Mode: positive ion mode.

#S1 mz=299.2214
# Large (> 33 %)
72.081 235.206 [C16H27O+ (CH2O2 + H2O lost)] 263.201 [C17H27O2+ (2 H2O lost)]
# Medium (8–33 %)
55.055 [C4H7+] 57.070 [C4H9+] 81.070 [C6H9+] 93.070 [C7H9+] 95.086 [C7H11+] 119.085 [C9H11+ (C8H20O4 lost)] 217.195 [C16H25+ (CH6O4 lost)]
ID: Composition C17H31O4+; not identified further. Elutes at 239 s.

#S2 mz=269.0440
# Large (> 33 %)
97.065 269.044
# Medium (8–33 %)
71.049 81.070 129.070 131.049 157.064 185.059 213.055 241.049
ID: Precursor loses CO to 241.049. Formula candidates: C15H9O5+ (77% of fragment height). The first would be C15H8O5 as [M+H]+. If C15H9O5+: main product ions: 241.049 C14H9O4+, 213.055 C13H9O3+, 185.059 C12H9O2+. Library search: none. Elutes at 241 s.

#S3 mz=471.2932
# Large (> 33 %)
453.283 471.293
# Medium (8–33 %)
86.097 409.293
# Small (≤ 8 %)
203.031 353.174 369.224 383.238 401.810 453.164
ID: Precursor loses H2O to 453.283. Small ions: 86.097 C5H12N+. Possible markers: 86.097 (leucine or isoleucine immonium). No formula scored well. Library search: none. Elutes at 244 s.

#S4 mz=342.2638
# Large (> 33 %)
95.085 [C7H11+] 144.138 153.127 [C10H17O+ (C9H19NO3 lost)] 172.133 [C9H18NO2+ (C10H18O2 lost)] 270.048 284.222 [C16H30NO3+ (C3H6O lost)] 288.058 324.058 324.253 [C19H34NO3+ (H2O lost)] 342.265 [precursor]
ID: Tentative composition C19H36NO4+. The call may need more than this one scan. Elutes at 245 s.

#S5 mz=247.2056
# Large (> 33 %)
81.070 [C6H9+ (C11H18O lost)] 93.070 [C7H9+ (C10H18O lost)] 121.101 124.087 135.117 247.206 [precursor]
# Medium (8–33 %)
67.055 [C5H7+ (C12H20O lost)] 95.085 [C7H11+ (C10H16O lost)] 107.086 [C8H11+ (C9H16O lost)] 131.086
ID: Composition C17H27O+; not identified further. Elutes at 256 s.

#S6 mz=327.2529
# Large (> 33 %)
57.070 [C4H9+] 71.086 [C5H11+] 81.070 [C6H9+] 95.086 [C7H11+] 107.085 [C8H11+] 133.101 141.127 [C9H17O+ (C10H18O3 lost)] 169.159 [C11H21O+ (C8H14O3 lost)] 245.226 [C18H29+ (CH6O4 lost)] 291.232 [C19H31O2+ (2 H2O lost)]
ID: Likely formula C19H34O4 ([M+H]+, ion C19H35O4+). Elutes at 257 s.

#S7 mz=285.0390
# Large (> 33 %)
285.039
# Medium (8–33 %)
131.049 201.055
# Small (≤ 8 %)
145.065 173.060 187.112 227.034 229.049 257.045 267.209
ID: Precursor loses CO to 257.045. Formula candidates: C15H9O6+ (78% of fragment height). The first would be C15H8O6 as [M+H]+. If C15H9O6+: fragment formulas: 257.045 C14H9O5+, 229.049 C13H9O4+, 227.034 C13H7O4+, 201.055 C12H9O3+. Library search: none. Elutes at 258 s.

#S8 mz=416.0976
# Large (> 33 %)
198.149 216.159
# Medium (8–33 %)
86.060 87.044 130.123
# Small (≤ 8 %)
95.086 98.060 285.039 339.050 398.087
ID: Composition C20H18NO9+; not identified further. A better scan would help confirm this. Some main peaks are unassigned, so the spectrum may be mixed. Elutes at 259 s.

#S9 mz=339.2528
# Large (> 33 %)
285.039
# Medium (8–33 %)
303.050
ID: Tentative composition C20H35O4+. Some main peaks are unassigned, so the spectrum may be mixed. Elutes at 259 s.

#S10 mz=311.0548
# Large (> 33 %)
257.044 [C14H9O5+ (C3H2O lost)]
# Medium (8–33 %)
81.070 95.086 275.055 311.055 [precursor]
# Small (≤ 8 %)
67.055 93.070 111.080 121.101 293.211
ID: Tentative composition C17H11O6+. Elutes at 266 s.

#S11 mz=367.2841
# Large (> 33 %)
67.055 [C5H7+] 81.070 [C6H9+] 93.070 [C7H9+] 95.049 [C6H7O+] 95.086 [C7H11+] 99.044 [C5H7O2+] 107.085 [C8H11+] 133.101 169.159 [C11H21O+ (C11H18O3 lost)] 275.201
ID: Likely the lipid FA 22:3;O2 (C22H38O4, [M+H]+). Elutes at 269 s.

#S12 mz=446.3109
# Large (> 33 %)
146.081 [C6H12NO3+]
# Medium (8–33 %)
60.045 [C2H6NO+] 87.044 [C4H7O2+] 128.071 [C6H10NO2+] 246.170 [C12H24NO4+] 446.318
ID: Tentative composition C23H44NO7+. Elutes at 275 s.

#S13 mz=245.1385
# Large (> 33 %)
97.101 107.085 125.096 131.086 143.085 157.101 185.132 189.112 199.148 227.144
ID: Small ions: 125.096 C8H13O+, 107.085 C8H11+, 97.101 C7H13+. No formula scored well. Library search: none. Elutes at 276 s.

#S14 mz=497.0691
# Large (> 33 %)
141.016 [C4H6NaO4+] 335.053 [C17H12NaO6+ (C5H6O6 lost)] 361.032 [C18H10NaO7+ (C4H8O5 lost)] 379.043 [C18H12NaO8+ (C4H6O4 lost)]
# Small (≤ 8 %)
67.055 [C5H7+] 81.070 [C6H9+] 95.086 [C7H11+] 121.101 363.047 [C18H12NaO7+ (C4H6O5 lost)] 437.286
ID: Likely Succinprotocetraric acid, Cc1cc(O)c(C=O)c2c1C(=O)Oc1c(COC(=O)CCC(=O)O)c(O)c(C(=O)O)c(C)c1O2 or a close isomer (C22H18O12, [M+Na]+). Likely class: Depsides and depsidones. Elutes at 279 s.
Candidates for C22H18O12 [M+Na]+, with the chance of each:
  Cc1cc(O)c(C=O)c2c1C(=O)Oc1c(COCOC=CC(=O)O)c(O)c(C(=O)O)c(C)c1O2 27%
  Succinprotocetraric acid, Cc1cc(O)c(C=O)c2c1C(=O)Oc1c(COC(=O)CCC(=O)O)c(O)c(C(=O)O)c(C)c1O2 22%
  something else 51%

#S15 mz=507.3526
# Large (> 33 %)
57.070 [C4H9+] 67.055 [C5H7+] 81.070 [C6H9+] 93.070 [C7H9+] 95.085 [C7H11+] 121.101 135.117 345.239 347.295 [C23H39O2+ (C3H12O7 lost)] 393.300 [C24H41O4+ (C2H10O5 lost)]
ID: Tentative composition C26H51O9+. Another ion of the same compound would help confirm this. Elutes at 283 s.

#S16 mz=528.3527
# Large (> 33 %)
236.149 [C10H22NO5+]
# Medium (8–33 %)
58.066 [C3H8N+] 144.102 [C7H14NO2+] 510.342 [C28H48NO7+ (H2O lost)] 528.352 [precursor]
# Small (≤ 8 %)
162.112 [C7H16NO3+] 423.274 [C24H39O6+ (C4H11NO2 lost)]
ID: A weak lead: LDGTS 18:3;O2, C28H49NO8, [M+H]+. Elutes at 289 s.

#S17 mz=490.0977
# Large (> 33 %)
285.039 [C15H9O6+] 339.050 [C18H11O7+ (C4H9NO5 lost)] 357.060 [C18H13O8+ (C4H7NO4 lost)]
# Medium (8–33 %)
303.049 [C15H11O7+ (C7H9NO5 lost)] 310.274
# Small (≤ 8 %)
184.169
ID: Likely Fumarprotocetraric Acid, Cc1cc(O)c(C=O)c2c1C(=O)Oc1c(COC(=O)C=CC(=O)O)c(O)c(C(=O)O)c(C)c1O2 (C22H16O12, [M+NH4]+). Elutes at 291 s.
Candidates, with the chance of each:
  Fumarprotocetraric Acid, Cc1cc(O)c(C=O)c2c1C(=O)Oc1c(COC(=O)C=CC(=O)O)c(O)c(C(=O)O)c(C)c1O2 as [M+NH4]+ 86%
  Cc1cc(O)c(C=O)c2c1C(=O)Oc1c(CO)c(O)c(C(=O)NC(CC(=O)O)C(=O)O)c(C)c1O2 as [M+H]+ (in silico) 3%
  something else 11%

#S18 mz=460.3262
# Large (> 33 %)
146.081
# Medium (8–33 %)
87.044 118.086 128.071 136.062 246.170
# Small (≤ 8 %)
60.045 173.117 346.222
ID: Formula candidates: C24H46NO7+ (91% of fragment height). If C24H46NO7+: assigned ions: 346.222 C17H32NO6+, 246.170 C12H24NO4+, 173.117 C9H17O3+, 87.044 C4H7O2+. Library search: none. Elutes at 291 s.

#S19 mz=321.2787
# Large (> 33 %)
57.070 [C4H9+] 67.055 [C5H7+] 81.070 [C6H9+] 93.070 [C7H9+] 95.085 [C7H11+] 109.101 [C8H13+] 145.101 187.148 229.159 321.279 [precursor]
ID: [M+H]+ of C21H36O2; a weak lead is pregnanediol, CC(O)C1CCC2C3CCC4CC(O)CCC4(C)C3CCC12C or something close to it. Elutes at 292 s.
Candidates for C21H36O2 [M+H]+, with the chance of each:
  pregnanediol, CC(O)C1CCC2C3CCC4CC(O)CCC4(C)C3CCC12C 28%
  bolasterone m, CC1CC2CC(O)CCC2(C)C2CCC3(C)C(CCC3(C)O)C12 7%
  something else 65%

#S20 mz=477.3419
# Large (> 33 %)
57.070 [C4H9+] 81.070 [C6H9+] 95.086 [C7H11+] 133.101 147.116 345.279 [C23H37O2+ (C2H12O6 lost)] 363.289 [C23H39O3+ (C2H10O5 lost)]
# Medium (8–33 %)
67.055 [C5H7+] 109.101 [C8H13+] 121.101
ID: Likely formula C25H48O8 ([M+H]+, ion C25H49O8+). Elutes at 298 s.
Candidates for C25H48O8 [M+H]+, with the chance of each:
  Tetrasclerol A, CCCCCCCCC(O)C(O)CCC(O)C(O)CCCC(CCCCC(=O)O)OC(C)=O 38%
  CCCCCCCC(O)C(O)CCC(O)C(O)CCCCC(CCCCC(=O)O)OC(C)=O (in silico) 3%
  something else 59%

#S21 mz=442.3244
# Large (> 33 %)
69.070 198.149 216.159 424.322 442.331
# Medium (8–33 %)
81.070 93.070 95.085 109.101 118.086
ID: Small ions: 118.086 C5H12NO2+, 109.101 C8H13+, 95.085 C7H11+, 93.070 C7H9+, 81.070 C6H9+, 69.070 C5H9+. No formula scored well. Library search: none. Elutes at 300 s.

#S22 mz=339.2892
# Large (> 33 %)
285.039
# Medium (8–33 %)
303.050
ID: Composition C21H39O3+; not identified further. A better scan would help confirm this. Some main peaks are unassigned, so the spectrum may be mixed. Elutes at 300 s.

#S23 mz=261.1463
# Large (> 33 %)
261.146 [precursor]
# Medium (8–33 %)
81.070 [C6H9+ (C8H13NaO3 lost)] 93.070 [C7H9+ (C7H13NaO3 lost)] 105.070 [C8H9+ (C6H13NaO3 lost)] 121.101
# Small (≤ 8 %)
67.055 [C5H7+ (C9H15NaO3 lost)] 91.054 [C7H7+ (C7H15NaO3 lost)] 95.086 [C7H11+ (C7H11NaO3 lost)] 107.085 [C8H11+ (C6H11NaO3 lost)] 119.086 [C9H11+ (C5H11NaO3 lost)]
ID: Tentative composition C14H22NaO3+. Elutes at 301 s.

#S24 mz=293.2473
# Large (> 33 %)
67.055 [C5H7+] 81.070 [C6H9+] 93.070 [C7H9+] 95.049 [C6H7O+ (C13H26O lost)] 95.086 [C7H11+ (C12H22O2 lost)] 107.085 [C8H11+ (C11H22O2 lost)] 121.101 149.096 [C10H13O+ (C9H20O lost)] 151.112 [C10H15O+ (C9H18O lost)] 275.201
ID: Composition C19H33O2+; not identified further. Elutes at 302 s.

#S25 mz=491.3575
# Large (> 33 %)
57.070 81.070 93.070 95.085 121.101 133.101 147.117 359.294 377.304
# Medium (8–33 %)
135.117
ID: Formula candidates: C26H51O8+ (85% of fragment height). The first would be C26H50O8 as [M+H]+. If C26H51O8+: assigned ions: 359.294 C24H39O2+, 95.085 C7H11+, 93.070 C7H9+, 81.070 C6H9+, 57.070 C4H9+. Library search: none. Elutes at 306 s.

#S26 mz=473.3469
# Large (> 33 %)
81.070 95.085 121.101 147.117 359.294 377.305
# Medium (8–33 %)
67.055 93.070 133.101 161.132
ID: Formula candidates: C26H49O7+ (96% of fragment height). The first would be C26H48O7 as [M+H]+. If C26H49O7+: peaks explained: 377.305 C24H41O3+, 359.294 C24H39O2+, 161.132 C12H17+, 95.085 C7H11+, 93.070 C7H9+, 81.070 C6H9+, 67.055 C5H7+. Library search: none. Elutes at 307 s.

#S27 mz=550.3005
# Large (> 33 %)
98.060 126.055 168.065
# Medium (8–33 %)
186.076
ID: Formula candidates: C29H44NO9+ (96% of fragment height). If C29H44NO9+: assigned ions: 186.076 C8H12NO4+, 168.065 C8H10NO3+. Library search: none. Elutes at 312 s.

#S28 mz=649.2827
# Large (> 33 %)
549.267 [C27H42NaO10+ (C4H4O3 lost)] 649.283 [precursor]
# Medium (8–33 %)
91.868 95.085 [C7H11+] 245.063 [C8H14NaO7+] 301.089 [C11H18NaO8+] 345.078 [C12H18NaO10+] 373.197 507.255
# Small (≤ 8 %)
243.083 [C9H16NaO6+]
ID: Likely formula C31H46O13 ([M+Na]+, ion C31H46NaO13+). Elutes at 314 s.

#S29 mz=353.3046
# Large (> 33 %)
67.055 [C5H7+] 81.070 [C6H9+] 93.070 [C7H9+] 95.085 [C7H11+] 107.085 [C8H11+] 109.101 [C8H13+] 121.101 123.117 [C9H15+] 135.117 261.221
ID: Composition C22H41O3+; not identified further. A better scan would help confirm this. Elutes at 317 s.

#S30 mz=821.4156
# Large (> 33 %)
61.029 [C2H5O2+] 85.028 [C4H5O2+] 91.039 [C3H7O3+] 97.028 [C5H5O2+] 127.039 [C6H7O3+] 145.049 [C6H9O4+] 335.258 [C21H35O3+]
# Medium (8–33 %)
67.055 [C5H7+] 81.070 [C6H9+] 95.085 [C7H11+]
ID: Tentative composition C39H65O18+. Elutes at 319 s.

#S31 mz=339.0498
# Large (> 33 %)
279.101 285.039 [C15H9O6+ (C3H2O lost)]
# Medium (8–33 %)
105.033 [C7H5O+] 191.085 303.050 339.050 [precursor]
# Small (≤ 8 %)
145.065 189.054 219.081 251.107
ID: Tentative composition C18H11O7+. Elutes at 320 s.

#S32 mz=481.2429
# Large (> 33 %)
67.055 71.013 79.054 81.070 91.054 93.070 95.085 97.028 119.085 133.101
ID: Formula candidates: C25H37O9+ (96% of fragment height). If C25H37O9+: peaks explained: 119.085 C9H11+, 97.028 C5H5O2+, 95.085 C7H11+, 93.070 C7H9+, 91.054 C7H7+, 81.070 C6H9+, 79.054 C6H7+, 71.013 C3H3O2+, 67.055 C5H7+. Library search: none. Elutes at 320 s.

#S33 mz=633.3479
# Large (> 33 %)
61.029 [C2H5O2+] 81.070 [C6H9+] 85.028 [C4H5O2+] 91.039 [C3H7O3+] 97.028 [C5H5O2+] 127.039 [C6H7O3+] 309.242 [C19H33O3+]
# Medium (8–33 %)
67.055 [C5H7+] 95.086 [C7H11+] 145.049 [C6H9O4+]
ID: Tentative composition C31H53O13+. Elutes at 321 s.

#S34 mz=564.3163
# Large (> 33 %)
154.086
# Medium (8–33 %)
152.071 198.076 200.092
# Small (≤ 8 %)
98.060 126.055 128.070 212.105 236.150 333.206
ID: Formula candidates: C30H46NO9+ (96% of fragment height). If C30H46NO9+: assigned ions: 333.206 C20H29O4+, 200.092 C9H14NO4+, 198.076 C9H12NO4+, 154.086 C8H12NO2+, 152.071 C8H10NO2+. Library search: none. Elutes at 327 s.

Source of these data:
Source given for the study: environmental samples
MS platform: Q Exactive
Method: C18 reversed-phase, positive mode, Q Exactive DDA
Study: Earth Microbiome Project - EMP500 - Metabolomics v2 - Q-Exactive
